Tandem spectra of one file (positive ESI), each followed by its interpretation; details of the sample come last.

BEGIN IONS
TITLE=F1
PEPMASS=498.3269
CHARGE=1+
133.086 4
199.132 100 C11H19O3+
332.185 5
438.259 10
480.278 3
END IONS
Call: Tentative composition C23H48NO10+. This ion alone may not settle the call. Confidence 0.60. tR 6.4 min.

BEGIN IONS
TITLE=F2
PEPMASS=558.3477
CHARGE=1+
89.059 6 C4H9O2+
133.085 7 C6H13O3+
201.111 5 C10H17O4+
215.127 100 C11H19O4+
289.161 3
333.191 3
END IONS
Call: C25H52NO12+; most likely C25H48O12 as [M+NH4]+. No structure assigned. Confidence 0.90. tR 6.6 min.
Structure candidates for C25H48O12 [M+NH4]+, most likely first: O=C(O)CCCCCCCC(=O)OCCOCCOCCOCCOCCOCCOCCOCCO (in silico) 6%; CC=C(C)C(=O)OCCOCCOCCOCCOCCOCCOCCOCCOCCOCCO 4%; not listed 90%

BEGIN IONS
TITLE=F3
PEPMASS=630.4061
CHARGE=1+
52.068 3
59.075 3
68.894 4
87.957 3
89.059 9 C4H9O2+
125.881 4
133.086 11 C6H13O3+
182.841 4
199.132 100 C11H19O3+
215.127 14 C11H19O4+
290.154 3
364.950 4
404.452 4
414.723 4
520.724 4
END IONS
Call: C29H60NO13+; most likely C29H56O13 as [M+NH4]+. No structure assigned. This scan alone may not settle the call. Confidence 0.89. tR 6.6 min.

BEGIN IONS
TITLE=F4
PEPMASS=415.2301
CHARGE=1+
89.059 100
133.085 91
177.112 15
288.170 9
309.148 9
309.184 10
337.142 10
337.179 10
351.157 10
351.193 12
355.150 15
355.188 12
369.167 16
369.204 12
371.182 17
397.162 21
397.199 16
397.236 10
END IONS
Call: By mass alone: 89.059 C4H9O2+. Commonly read as 89.059 (polyethylene glycol unit), though other structures fit. No confident formula. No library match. tR 6.7 min.

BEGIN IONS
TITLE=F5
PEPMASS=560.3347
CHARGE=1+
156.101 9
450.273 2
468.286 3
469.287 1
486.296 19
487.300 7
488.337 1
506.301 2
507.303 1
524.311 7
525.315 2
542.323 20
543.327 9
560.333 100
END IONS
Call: Neutral losses: H2O to 542.323, 2 H2O to 524.311. By mass alone: 156.101 C8H14NO2+. No confident formula. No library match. tR 6.7 min.

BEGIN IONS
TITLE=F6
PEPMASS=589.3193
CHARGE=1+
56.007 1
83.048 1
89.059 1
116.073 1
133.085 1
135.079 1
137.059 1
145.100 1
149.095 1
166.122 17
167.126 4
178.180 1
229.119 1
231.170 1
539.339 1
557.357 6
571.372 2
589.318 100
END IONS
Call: By mass alone: 166.122 C10H16NO+, 145.100 C11H13+, 89.059 C4H9O2+. No confident formula. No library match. tR 6.8 min.

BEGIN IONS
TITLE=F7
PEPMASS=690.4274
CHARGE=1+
87.044 4
89.059 25 C4H9O2+
133.085 26 C6H13O3+
135.116 8 C10H15+
153.127 7 C10H17O+
170.117 3
177.112 4 C8H17O4+
197.153 41 C12H21O2+
215.127 50 C11H19O4+
215.164 100 C12H23O3+
259.188 4
END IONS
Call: C31H64NO15+; most likely C31H60O15 as [M+NH4]+. No structure assigned. This scan alone may not settle the call. Confidence 0.88. tR 6.8 min.
Structure candidates for C31H60O15 [M+NH4]+, most likely first: COC(=O)CCCCCCC(=O)OCCOCCOCCOCCOCCOCCOCCOCCOCCOCCOCCO (in silico) 13%; not listed 87%

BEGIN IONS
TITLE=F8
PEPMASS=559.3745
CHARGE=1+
523.351 1
541.362 27 C32H49N2O5+ (H2O lost)
542.365 9
559.372 100 precursor
END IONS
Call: Tentative composition C32H51N2O6+. Confidence 0.57. tR 6.8 min.
Structure candidates for C32H50N2O6 [M+H]+, most likely first: CC1CC(C)CC(C)C(O)C(C#N)=CC=CCC(C2CCCC2C(=O)N2CCOCC2)OC(=O)CC(O)C(C)C1 12%; CC1(C)CC(C(CC(=O)O)NC(=O)CON=C2C=C3CCC4C(CCC5(C)C4CCC5(C)O)C3(C)CC2)CCO1 4%; not listed 84%

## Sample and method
Source given for the study: environmental samples
MS platform: LTQ Orbitrap Elite
Sample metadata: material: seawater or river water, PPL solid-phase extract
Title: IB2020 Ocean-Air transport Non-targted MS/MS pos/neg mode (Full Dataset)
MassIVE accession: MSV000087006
